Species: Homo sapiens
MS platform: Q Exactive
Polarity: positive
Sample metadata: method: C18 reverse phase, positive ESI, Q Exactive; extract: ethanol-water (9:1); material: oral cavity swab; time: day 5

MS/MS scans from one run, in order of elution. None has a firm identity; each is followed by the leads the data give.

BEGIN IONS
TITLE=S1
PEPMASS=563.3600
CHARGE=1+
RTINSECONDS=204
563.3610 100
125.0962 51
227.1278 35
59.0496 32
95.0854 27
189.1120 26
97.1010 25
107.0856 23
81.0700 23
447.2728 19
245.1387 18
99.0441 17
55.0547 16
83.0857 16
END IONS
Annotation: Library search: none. Candidate ion formulas, none certain: C32H51O8+, score 0.21. By mass alone: 107.0856 C8H11+, 97.1010 C7H13+, 95.0854 C7H11+, 83.0857 C6H11+, 81.0700 C6H9+, 59.0496 C3H7O+, 55.0547 C4H7+.

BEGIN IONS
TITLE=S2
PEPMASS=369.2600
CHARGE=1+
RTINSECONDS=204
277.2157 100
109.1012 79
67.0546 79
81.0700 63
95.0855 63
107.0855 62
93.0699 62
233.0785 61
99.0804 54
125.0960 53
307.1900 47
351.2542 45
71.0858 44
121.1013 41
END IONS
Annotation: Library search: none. Formula: undetermined. By mass alone: 121.1013 C9H13+, 109.1012 C8H13+, 107.0855 C8H11+, 95.0855 C7H11+, 93.0699 C7H9+, 81.0700 C6H9+, 71.0858 C5H11+, 67.0546 C5H7+.

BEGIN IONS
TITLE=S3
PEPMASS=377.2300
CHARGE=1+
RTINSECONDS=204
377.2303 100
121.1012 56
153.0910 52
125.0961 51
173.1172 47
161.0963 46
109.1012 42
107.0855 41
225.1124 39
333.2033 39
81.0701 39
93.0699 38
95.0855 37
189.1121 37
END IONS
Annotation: Ion C20H34NaO5+, likely [M+Na]+ of C20H34O5; structure open. Confidence 0.75.
Fragment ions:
81.0701 C6H9+
93.0699 C7H9+
95.0855 C7H11+
107.0855 C8H11+
109.1012 C8H13+
121.1012 C9H13+
125.0961 C8H13O+
153.0910 C9H13O2+
161.0963 C11H13O+
173.1172 C9H17O3+
189.1121 C9H17O4+
225.1124 C12H17O4+
333.2033 C18H30NaO4+
377.2303 precursor

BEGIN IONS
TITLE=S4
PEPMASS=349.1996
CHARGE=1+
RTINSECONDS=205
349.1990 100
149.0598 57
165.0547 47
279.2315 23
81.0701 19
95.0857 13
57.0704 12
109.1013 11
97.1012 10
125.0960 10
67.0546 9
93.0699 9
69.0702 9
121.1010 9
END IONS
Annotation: Ion formula probably C20H29O5+. A better scan would help confirm this. Confidence 0.76.
Fragment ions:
57.0704 C4H9+
67.0546 C5H7+
69.0702 C5H9+
81.0701 C6H9+
93.0699 C7H9+
95.0857 C7H11+
97.1012 C7H13+
109.1013 C8H13+
121.1010 C9H13+
125.0960 C8H13O+
149.0598 C9H9O2+
165.0547 C9H9O3+
349.1990 precursor

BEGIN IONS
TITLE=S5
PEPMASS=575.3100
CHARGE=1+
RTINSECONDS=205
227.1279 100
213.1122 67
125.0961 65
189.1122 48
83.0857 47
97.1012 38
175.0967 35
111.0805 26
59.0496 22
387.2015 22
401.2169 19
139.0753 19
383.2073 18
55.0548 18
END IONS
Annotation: Ion formula probably C28H47O12+.
Fragment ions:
55.0548 C4H7+
59.0496 C3H7O+
83.0857 C6H11+
97.1012 C7H13+
111.0805 C7H11O+
125.0961 C8H13O+
139.0753 C8H11O2+
175.0967 C8H15O4+
189.1122 C9H17O4+
213.1122 C11H17O4+
227.1279 C12H19O4+
383.2073 C20H31O7+
387.2015 C19H31O8+
401.2169 C20H33O8+

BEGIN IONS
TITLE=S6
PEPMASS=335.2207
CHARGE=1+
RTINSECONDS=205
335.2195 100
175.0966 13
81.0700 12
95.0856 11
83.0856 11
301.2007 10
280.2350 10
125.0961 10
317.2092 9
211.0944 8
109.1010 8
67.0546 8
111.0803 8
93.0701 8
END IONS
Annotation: Ion formula probably C18H32NaO4+. Confidence 0.88.
Fragment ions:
67.0546 C5H7+
81.0700 C6H9+
83.0856 C6H11+
93.0701 C7H9+
95.0856 C7H11+
109.1010 C8H13+
111.0803 C7H11O+
125.0961 C8H13O+
175.0966 C8H15O4+
211.0944 C9H16NaO4+
317.2092 C18H30NaO3+
335.2195 precursor

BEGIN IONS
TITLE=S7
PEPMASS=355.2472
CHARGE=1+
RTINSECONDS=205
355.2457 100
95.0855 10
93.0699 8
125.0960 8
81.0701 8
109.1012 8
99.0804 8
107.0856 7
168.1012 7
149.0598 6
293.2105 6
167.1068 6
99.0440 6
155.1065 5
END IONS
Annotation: Ion formula probably C20H35O5+. A better scan would help confirm this. Confidence 0.70.
Fragment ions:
81.0701 C6H9+
93.0699 C7H9+
95.0855 C7H11+
99.0440 C5H7O2+
99.0804 C6H11O+
107.0856 C8H11+
109.1012 C8H13+
125.0960 C8H13O+
149.0598 C9H9O2+
155.1065 C9H15O2+
167.1068 C10H15O2+
293.2105 C18H29O3+
355.2457 precursor

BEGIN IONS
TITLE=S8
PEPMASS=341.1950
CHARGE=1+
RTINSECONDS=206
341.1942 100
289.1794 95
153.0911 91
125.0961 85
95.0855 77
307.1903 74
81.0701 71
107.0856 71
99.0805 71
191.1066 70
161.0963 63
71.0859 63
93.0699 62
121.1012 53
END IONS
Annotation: Ion formula probably C18H29O6+. A better scan would help confirm this. Confidence 0.87.
Fragment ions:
71.0859 C5H11+
81.0701 C6H9+
93.0699 C7H9+
95.0855 C7H11+
99.0805 C6H11O+
107.0856 C8H11+
121.1012 C9H13+
125.0961 C8H13O+
153.0911 C9H13O2+
161.0963 C11H13O+
191.1066 C12H15O2+
341.1942 precursor
